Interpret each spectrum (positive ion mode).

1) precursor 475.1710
Dominant, > 30 %: m/z 192.1019 [C11H14NO2+]	379.1281 [C21H19N2O5+]	397.1387 [C21H21N2O6+]	429.1650 [C22H25N2O7+]
Intermediate, 10–30 %: m/z 218.0811 [C12H12NO3+]	220.0967 [C12H14NO3+]	371.1601 [C20H23N2O5+]	399.1557 [C21H23N2O6+]	417.1644 [C21H25N2O7+]	475.1704 [C23H27N2O9+ (precursor)]
Minor, ≤ 10 %: m/z 178.0500 [C9H8NO3+]	190.0502 [C10H8NO3+]	192.0660 [C10H10NO3+]	351.1331 [C20H19N2O4+]	353.1479	369.1457 [C20H21N2O5+]	381.1439	457.1589 [C23H25N2O8+]
Annotation: Tentative composition C23H27N2O9+. (p = 0.57). Elutes at 428 s.

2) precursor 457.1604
Dominant, > 30 %: m/z 192.0653 [C10H10NO3+]	218.0808 [C12H12NO3+]	220.0966 [C12H14NO3+]	379.1285 [C21H19N2O5+]	425.1338 [C22H21N2O7+]	457.1598 [C23H25N2O8+ (precursor)]
Intermediate, 10–30 %: m/z 192.1016 [C11H14NO2+]	206.0442 [C10H8NO4+]	329.1273 [C21H17N2O2+]	397.1387 [C21H21N2O6+]	407.1235 [C22H19N2O6+]
Minor, ≤ 10 %: m/z 161.0837	178.0494 [C9H8NO3+]	190.0494 [C10H8NO3+]	238.0713 [C11H12NO5+]	351.1346 [C20H19N2O4+]	369.1432	429.1663 [C22H25N2O7+]
Annotation: C23H25N2O8+; most likely C23H24N2O8 as [M+H]+. No structure assigned. (p = 0.89). Elutes at 429 s.

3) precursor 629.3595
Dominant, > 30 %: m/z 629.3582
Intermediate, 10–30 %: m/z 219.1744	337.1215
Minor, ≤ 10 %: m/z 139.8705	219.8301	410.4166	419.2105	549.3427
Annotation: Tentatively CC1(C)CCC2(C(=O)O)CCC3(C)C(=CCC4C5(C)CC(O)C(OC6OC(C(=O)O)C(O)C(O)C6O)C(C)(C=O)C5CCC43C)C2C1 or a related isomer (C36H54O11, [M+H-2H2O]+). The selected precursor is its M+2 isotope peak. (p = 0.59). Elutes at 433 s.

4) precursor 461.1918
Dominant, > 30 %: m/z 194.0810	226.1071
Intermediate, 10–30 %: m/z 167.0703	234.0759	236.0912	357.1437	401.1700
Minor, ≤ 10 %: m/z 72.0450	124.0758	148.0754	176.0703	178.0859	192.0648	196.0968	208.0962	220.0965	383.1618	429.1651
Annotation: Ranked ion formulas (unconfirmed): C23H29N2O8+, score 0.37. Mass differences fit C2H4O2 to 401.1700. Small ions: 124.0758 C7H10NO+. Elutes at 447 s.

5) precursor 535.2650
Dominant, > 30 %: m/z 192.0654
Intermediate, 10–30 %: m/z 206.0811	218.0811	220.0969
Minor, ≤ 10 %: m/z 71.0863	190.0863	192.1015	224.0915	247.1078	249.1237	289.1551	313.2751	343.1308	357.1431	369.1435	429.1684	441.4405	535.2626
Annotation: Ranked ion formulas (unconfirmed): C27H39N2O9+, score 0.31. Elutes at 453 s.

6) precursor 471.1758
Dominant, > 30 %: m/z 397.1028 [C20H17N2O7+]	453.1650 [C24H25N2O7+]	471.1754 [C24H27N2O8+ (precursor)]
Intermediate, 10–30 %: m/z 87.0445 [C4H7O2+]	245.0912 [C13H13N2O3+]	273.0867 [C14H13N2O4+]	297.0873 [C16H13N2O4+]	353.1130 [C19H17N2O5+]
Minor, ≤ 10 %: m/z 143.1069	257.0931	296.0807	299.1041	323.1027 [C18H15N2O4+]	325.1190	329.0749	341.1155	351.0977 [C19H15N2O5+]	369.1079 [C19H17N2O6+]
Annotation: Tentative composition C24H27N2O8+. (p = 0.68). Elutes at 456 s.

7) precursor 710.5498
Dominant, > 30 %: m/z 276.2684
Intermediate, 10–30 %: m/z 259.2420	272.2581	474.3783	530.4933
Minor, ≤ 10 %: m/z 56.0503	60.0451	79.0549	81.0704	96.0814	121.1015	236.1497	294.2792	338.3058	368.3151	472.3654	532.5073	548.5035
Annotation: Ranked ion formulas (unconfirmed): C41H77NO6P+, score 0.35. Small ions: 96.0814 C6H10N+, 56.0503 C3H6N+. Elutes at 474 s.

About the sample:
Sample origin: Ochrosia elliptica
Acquired on: Orbitrap Fusion
This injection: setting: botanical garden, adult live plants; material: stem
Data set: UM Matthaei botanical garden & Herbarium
